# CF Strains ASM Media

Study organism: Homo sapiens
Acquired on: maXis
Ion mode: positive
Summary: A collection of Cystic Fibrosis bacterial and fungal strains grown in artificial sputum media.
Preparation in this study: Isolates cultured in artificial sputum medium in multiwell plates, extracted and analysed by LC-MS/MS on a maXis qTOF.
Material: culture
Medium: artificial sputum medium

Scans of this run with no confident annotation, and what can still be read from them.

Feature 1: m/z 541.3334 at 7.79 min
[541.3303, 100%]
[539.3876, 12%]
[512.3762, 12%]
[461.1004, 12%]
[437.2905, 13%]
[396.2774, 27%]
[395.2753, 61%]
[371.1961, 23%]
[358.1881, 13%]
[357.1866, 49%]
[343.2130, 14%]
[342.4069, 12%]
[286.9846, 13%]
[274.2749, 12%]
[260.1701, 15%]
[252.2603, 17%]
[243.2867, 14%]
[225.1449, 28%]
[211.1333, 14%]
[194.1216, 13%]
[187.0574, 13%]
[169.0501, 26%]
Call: Ion formula probably C27H50NaO9+. A better scan would help confirm this.

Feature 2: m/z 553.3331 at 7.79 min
[553.3311, 100%] (precursor)
[419.2242, 8%]
[409.2847, 6%]
[408.2813, 10%]
[407.2772, 57%] (C22H40NaO5+)
[389.2388, 5%]
[359.1812, 6%]
[358.1963, 9%]
[357.1884, 59%]
[267.1451, 5%] (C11H23O7+)
[252.0614, 5%]
[246.0446, 6%]
[237.1496, 5%] (C14H21O3+)
[230.1672, 7%]
[219.1353, 5%] (C12H20NaO2+)
[212.1336, 12%]
[211.1310, 37%] (C10H20NaO3+)
[197.0768, 5%] (C8H14NaO4+)
[188.0682, 5%]
[187.0560, 11%]
[182.8921, 5%]
[107.9679, 6%]
Call: Ion C28H50NaO9+, likely [M+Na]+ of C28H50O9; structure open. Likely class: Fatty Acyls. A better scan would help confirm this.
Candidates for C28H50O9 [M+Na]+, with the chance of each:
  CCCCCCC=CCC(CC(=O)OC(CCCCCCC)CC(=O)O)OC1OC(C)C(O)C(O)C1O: 0.11
  CCCCCCCC=CC(CC(=O)O)OC(=O)CC(CCCCCCC)OC1OC(C)C(O)C(O)C1O (in silico): 0.10
  something else: 0.79

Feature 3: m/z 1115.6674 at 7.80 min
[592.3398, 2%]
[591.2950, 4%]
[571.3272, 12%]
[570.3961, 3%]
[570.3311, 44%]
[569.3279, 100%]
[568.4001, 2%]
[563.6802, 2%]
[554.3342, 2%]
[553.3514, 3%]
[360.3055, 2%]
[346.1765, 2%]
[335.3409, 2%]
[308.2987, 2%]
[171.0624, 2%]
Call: Ion formula probably C56H100NaO20+. This ion alone may not settle the call. Much of the strong signal is not assigned to this ion.

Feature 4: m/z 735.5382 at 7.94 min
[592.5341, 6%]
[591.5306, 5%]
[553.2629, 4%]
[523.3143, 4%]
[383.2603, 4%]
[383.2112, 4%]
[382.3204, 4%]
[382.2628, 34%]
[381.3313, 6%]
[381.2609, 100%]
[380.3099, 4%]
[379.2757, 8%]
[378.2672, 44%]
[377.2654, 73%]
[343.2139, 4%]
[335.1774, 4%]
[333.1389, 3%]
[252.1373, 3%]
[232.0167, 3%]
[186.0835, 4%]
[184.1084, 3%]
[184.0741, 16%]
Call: Ion formula probably C42H76N2O6P+. A better scan would help confirm this.

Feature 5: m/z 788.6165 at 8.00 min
[786.5891, 16%]
[725.0187, 8%]
[689.6442, 8%]
[689.5590, 10%]
[605.5571, 8%]
[553.2558, 13%]
[449.2102, 10%]
[437.1898, 12%]
[408.2437, 8%]
[391.3249, 8%]
[347.3099, 11%]
[322.2473, 8%]
[308.8720, 9%]
[243.2934, 9%]
[243.1508, 9%]
[242.2868, 8%]
[242.0455, 8%]
[239.1041, 11%] (C9H20O5P+)
[185.0779, 9%]
[184.0736, 100%] (C5H15NO4P+)
[146.0926, 9%]
[123.1223, 8%]
Call: Probably PC 36:1, C44H86NO8P, as [M+H]+.

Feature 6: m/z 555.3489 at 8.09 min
[555.3509, 100%] (precursor)
[483.2630, 8%]
[411.3039, 7%]
[410.2913, 15%]
[409.2928, 38%] (C22H42NaO5+)
[386.2232, 9%]
[385.2164, 12%]
[370.3631, 8%]
[358.2338, 8%]
[357.1916, 34%] (C18H29O7+)
[299.0917, 8%]
[271.8872, 7%]
[242.2805, 8%]
[240.2334, 8%]
[239.1633, 9%]
[233.0810, 9%] (C13H13O4+)
[229.1554, 9%] (C14H22NaO+)
[227.1847, 9%]
[211.1303, 45%] (C10H20NaO3+)
[187.0611, 8%] (C8H11O5+)
[169.0468, 14%] (C6H10NaO4+)
[112.0775, 7%]
Call: [M+Na]+ of C28H52O9; a weak lead is CCCCCCCCCC(CC(=O)O)OC(=O)CC(CCCCCCC)OC1OC(C)C(O)C(O)C1O or something close to it. A better scan would help confirm this.
Candidates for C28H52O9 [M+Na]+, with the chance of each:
  CCCCCCCCCC(CC(=O)O)OC(=O)CC(CCCCCCC)OC1OC(C)C(O)C(O)C1O: 0.36
  CCCCCCCCCC(CC(=O)OC(CCCCCCC)CC(=O)O)OC1OC(C)C(O)C(O)C1O: 0.13
  something else: 0.51

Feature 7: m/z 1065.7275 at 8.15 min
[389.3096, 10%]
[388.3113, 26%]
[387.3093, 100%] (C22H43O5+)
[370.3055, 14%]
[369.3009, 26%] (C22H41O4+)
[294.1266, 8%]
[293.1219, 43%] (C12H21O8+)
[275.1118, 15%] (C12H19O7+)
[257.0993, 8%]
[218.1830, 15%]
[217.1789, 29%] (C12H25O3+)
[200.1777, 14%]
[199.1695, 63%] (C12H23O2+)
[189.1481, 49%] (C10H21O3+)
[182.1646, 10%]
[181.1570, 29%]
[172.1371, 9%]
[171.1390, 42%] (C10H19O2+)
[153.1279, 15%] (C10H17O+)
[147.0664, 9%] (C6H11O4+)
[129.0560, 11%] (C6H9O3+)
[111.0445, 12%] (C6H7O2+)
Call: Ion C56H105O18+, likely [2M+H]+ of C28H52O9; structure open. This ion alone may not settle the call.

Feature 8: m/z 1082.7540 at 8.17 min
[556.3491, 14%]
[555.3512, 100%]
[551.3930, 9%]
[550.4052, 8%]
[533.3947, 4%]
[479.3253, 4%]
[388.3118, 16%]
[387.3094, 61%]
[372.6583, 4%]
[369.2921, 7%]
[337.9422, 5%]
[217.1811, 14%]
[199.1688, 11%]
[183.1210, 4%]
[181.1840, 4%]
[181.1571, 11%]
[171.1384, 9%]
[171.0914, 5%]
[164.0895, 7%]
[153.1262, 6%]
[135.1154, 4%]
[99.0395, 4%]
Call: Ion formula C56H108NO18+; adduct and structure open. This ion alone may not settle the call. Much of the strong signal is not assigned to this ion.

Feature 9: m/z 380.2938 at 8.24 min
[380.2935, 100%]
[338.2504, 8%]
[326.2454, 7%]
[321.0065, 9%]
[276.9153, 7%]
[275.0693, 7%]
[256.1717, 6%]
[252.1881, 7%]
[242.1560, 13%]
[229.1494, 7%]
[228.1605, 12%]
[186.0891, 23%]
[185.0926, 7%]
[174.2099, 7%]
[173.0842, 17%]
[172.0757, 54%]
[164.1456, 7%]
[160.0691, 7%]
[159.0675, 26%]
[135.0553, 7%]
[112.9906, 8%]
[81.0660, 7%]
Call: Ion formula probably C26H38NO+. A better scan would help confirm this.

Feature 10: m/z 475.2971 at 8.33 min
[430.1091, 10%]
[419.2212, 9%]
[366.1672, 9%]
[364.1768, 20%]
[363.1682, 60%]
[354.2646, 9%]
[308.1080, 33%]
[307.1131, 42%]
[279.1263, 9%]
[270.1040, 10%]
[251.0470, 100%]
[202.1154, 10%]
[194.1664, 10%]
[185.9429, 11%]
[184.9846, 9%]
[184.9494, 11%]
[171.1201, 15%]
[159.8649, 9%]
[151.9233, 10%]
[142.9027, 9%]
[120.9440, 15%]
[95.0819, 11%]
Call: Ion formula probably C28H44O4P+. Much of the strong signal is not assigned to this ion.

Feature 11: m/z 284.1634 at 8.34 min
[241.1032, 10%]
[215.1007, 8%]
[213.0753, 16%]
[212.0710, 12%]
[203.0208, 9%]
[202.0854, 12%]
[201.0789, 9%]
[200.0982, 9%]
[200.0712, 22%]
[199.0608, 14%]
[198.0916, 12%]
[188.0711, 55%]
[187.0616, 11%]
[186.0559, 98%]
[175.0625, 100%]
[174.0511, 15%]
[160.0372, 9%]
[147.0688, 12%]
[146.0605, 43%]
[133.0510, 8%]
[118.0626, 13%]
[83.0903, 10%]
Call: Tentative formulas, best first: C18H22NO2+ (score 0.65, explains 66%). If right, neutral C18H21NO2, [M+H]+. Under C18H22NO2+: peaks explained: 212.0710 C13H10NO2+, 202.0854 C12H12NO2+, 200.0712 C12H10NO2+, 198.0916 C13H12NO+, 188.0711 C11H10NO2+, 186.0559 C11H8NO2+, 146.0605 C9H8NO+.

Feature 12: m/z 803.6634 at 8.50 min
[803.6581, 6%] (precursor)
[783.7103, 5%]
[584.3644, 4%]
[562.1533, 4%]
[478.1988, 4%]
[449.2685, 7%] (C22H42O7P+)
[445.2628, 4%]
[411.2288, 4%]
[385.7961, 5%]
[379.2816, 4%]
[367.1415, 5%]
[343.1474, 4%]
[333.2300, 5%]
[328.3421, 5%]
[186.9607, 4%]
[185.0779, 5%]
[184.1083, 11%] (C6H19NO3P+)
[184.0744, 100%]
[157.1245, 4%]
[125.0021, 14%]
[121.1080, 5%]
[82.0444, 5%]
Call: Probably SM 40:1;O3, C45H91N2O7P, as [M+H]+.

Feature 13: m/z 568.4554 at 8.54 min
[568.4570, 23%] (precursor)
[566.5494, 10%]
[425.3890, 10%]
[395.3774, 14%]
[391.3364, 11%]
[370.3564, 13%]
[369.3571, 12%]
[368.3544, 100%] (C23H46NO2+)
[325.2260, 10%]
[313.3386, 12%]
[312.2980, 10%]
[311.2929, 17%] (C20H39O2+)
[310.3115, 18%] (C20H40NO+)
[297.0839, 10%]
[278.8239, 12%]
[262.0334, 15%]
[240.1286, 11%]
[229.1463, 11%]
[129.1157, 11%]
[123.1161, 51%] (C9H15+)
[102.0918, 32%] (C5H12NO+)
[81.0696, 13%] (C6H9+)
Call: Ion formula probably C33H62NO6+. A better scan would help confirm this.

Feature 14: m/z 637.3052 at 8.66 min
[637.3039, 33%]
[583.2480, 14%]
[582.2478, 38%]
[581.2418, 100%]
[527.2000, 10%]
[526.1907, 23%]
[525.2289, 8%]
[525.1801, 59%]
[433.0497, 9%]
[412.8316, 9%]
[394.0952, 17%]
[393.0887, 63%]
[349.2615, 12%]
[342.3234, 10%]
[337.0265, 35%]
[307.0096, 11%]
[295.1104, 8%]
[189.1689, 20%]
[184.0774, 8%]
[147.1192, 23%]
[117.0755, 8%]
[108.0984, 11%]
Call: Neutral losses: C4H8 to 581.2418. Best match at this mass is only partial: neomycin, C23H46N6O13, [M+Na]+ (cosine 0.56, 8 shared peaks).

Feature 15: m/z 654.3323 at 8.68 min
[638.3062, 22%]
[637.3024, 95%] (C33H51O8P2+)
[620.3318, 12%]
[599.2351, 12%]
[583.2561, 13%] (C29H45O8P2+)
[582.3729, 15%]
[582.2448, 18%]
[581.2451, 100%] (C29H43O8P2+)
[526.1852, 21%]
[525.1829, 16%] (C25H35O8P2+)
[468.9810, 14%]
[421.1880, 12%]
[393.0876, 23%] (C15H23O8P2+)
[368.3391, 12%]
[288.1959, 14%] (C18H26NO2+)
[241.0418, 14%]
[207.1401, 16%]
[198.8564, 13%]
[166.1615, 19%]
[164.9313, 14%]
[147.1133, 15%]
[119.0758, 12%]
Call: Ion formula probably C33H54NO8P2+. This spectrum alone may not be enough to confirm it.
Candidates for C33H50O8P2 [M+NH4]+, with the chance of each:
  CC(C)(C)c1ccc(OP2(=O)OCC3(CO2)COP(=O)(Oc2ccc(C(C)(C)C)cc2C(C)(C)C)OC3)c(C(C)(C)C)c1: 0.34
  something else: 0.66

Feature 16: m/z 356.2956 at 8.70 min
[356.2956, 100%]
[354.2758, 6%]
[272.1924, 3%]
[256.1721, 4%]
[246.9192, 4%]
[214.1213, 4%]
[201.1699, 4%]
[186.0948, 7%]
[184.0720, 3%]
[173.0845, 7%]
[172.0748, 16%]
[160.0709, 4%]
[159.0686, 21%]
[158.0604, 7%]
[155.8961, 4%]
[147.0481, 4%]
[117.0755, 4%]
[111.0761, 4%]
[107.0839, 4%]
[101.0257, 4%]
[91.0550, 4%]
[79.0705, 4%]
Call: Ion formula probably C24H38NO+. A better scan would help confirm this.

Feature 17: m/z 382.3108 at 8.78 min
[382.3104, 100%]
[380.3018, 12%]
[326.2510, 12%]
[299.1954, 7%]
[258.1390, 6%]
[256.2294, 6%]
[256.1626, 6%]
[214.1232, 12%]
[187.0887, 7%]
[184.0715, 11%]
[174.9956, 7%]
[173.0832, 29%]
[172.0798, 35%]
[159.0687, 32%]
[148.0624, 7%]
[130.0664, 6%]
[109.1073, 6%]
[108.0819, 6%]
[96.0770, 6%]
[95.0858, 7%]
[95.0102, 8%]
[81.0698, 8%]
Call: Low-mass fragments fit 130.0664 C9H8N+, 108.0819 C7H10N+, 95.0858 C7H11+, 81.0698 C6H9+. Often a marker: 130.0664 (indole methylene); isomers are possible.

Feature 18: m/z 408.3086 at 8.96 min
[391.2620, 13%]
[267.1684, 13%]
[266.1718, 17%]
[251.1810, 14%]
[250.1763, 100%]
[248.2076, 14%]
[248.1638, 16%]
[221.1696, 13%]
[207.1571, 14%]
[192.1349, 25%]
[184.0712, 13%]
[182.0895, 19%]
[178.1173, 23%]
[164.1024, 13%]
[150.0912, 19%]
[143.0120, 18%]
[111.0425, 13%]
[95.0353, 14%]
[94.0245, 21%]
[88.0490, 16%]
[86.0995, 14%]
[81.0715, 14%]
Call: Ion formula probably C24H42NO4+. A better scan would help confirm this. Much of the strong signal is not assigned to this ion.

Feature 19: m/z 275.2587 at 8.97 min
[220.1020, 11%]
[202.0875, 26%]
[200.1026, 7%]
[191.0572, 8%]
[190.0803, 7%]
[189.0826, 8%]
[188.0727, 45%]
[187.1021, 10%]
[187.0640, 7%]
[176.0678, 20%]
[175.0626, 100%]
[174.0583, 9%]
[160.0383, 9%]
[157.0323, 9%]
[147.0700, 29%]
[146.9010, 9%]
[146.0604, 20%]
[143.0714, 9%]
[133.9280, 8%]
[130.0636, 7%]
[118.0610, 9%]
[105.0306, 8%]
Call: Ion formula probably C16H35O3+. This ion alone may not settle the call. Much of the strong signal is not assigned to this ion.

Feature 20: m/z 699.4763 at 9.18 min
[699.4733, 24%] (precursor)
[697.5261, 11%]
[681.4603, 11%] (C37H66N2O7P+)
[595.2357, 12%]
[563.4922, 12%]
[563.3648, 14%]
[555.4568, 13%]
[550.5206, 13%] (C35H68NO3+)
[524.5158, 13%]
[416.3116, 14%]
[393.2498, 12%]
[393.1903, 11%]
[381.2982, 14%]
[341.2177, 12%]
[328.2266, 13%]
[309.2876, 13%] (C19H37N2O+)
[244.1653, 11%]
[203.1197, 12%]
[184.0731, 100%] (C5H15NO4P+)
[177.1132, 14%]
[167.0669, 11%] (C4H11N2O5+)
[117.0891, 19%]
Call: Ion formula probably C37H68N2O8P+.

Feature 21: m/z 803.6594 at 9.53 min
[803.6650, 5%] (precursor)
[745.6201, 5%] (C42H86N2O6P+)
[686.7483, 6%]
[661.6212, 6%]
[621.4931, 7%] (C33H70N2O6P+)
[560.2131, 5%]
[537.2440, 6%]
[530.9457, 5%]
[288.2009, 10%]
[283.9993, 8%]
[267.2463, 6%]
[264.2715, 8%]
[186.0744, 6%]
[185.0765, 11%]
[184.0735, 100%] (C5H15NO4P+)
[171.1018, 5%] (C9H15O3+)
[155.0137, 6%]
[133.8820, 6%]
[127.1470, 6%] (C9H19+)
[125.0053, 6%]
[98.9841, 5%] (H4O4P+)
[86.0947, 7%]
Call: A weak lead: SM 40:0;O4, C45H93N2O8P, [M+H-H2O]+. A better scan would help confirm this.

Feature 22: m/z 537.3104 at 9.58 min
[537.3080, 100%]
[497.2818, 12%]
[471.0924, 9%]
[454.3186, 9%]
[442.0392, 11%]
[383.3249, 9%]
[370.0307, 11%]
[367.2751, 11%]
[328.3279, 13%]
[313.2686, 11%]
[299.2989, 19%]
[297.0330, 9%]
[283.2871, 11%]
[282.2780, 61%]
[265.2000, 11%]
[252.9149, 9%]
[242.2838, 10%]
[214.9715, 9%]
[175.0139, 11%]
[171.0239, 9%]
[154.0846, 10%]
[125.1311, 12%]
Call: Ion formula probably C33H42N2NaO3+. This ion alone may not settle the call.
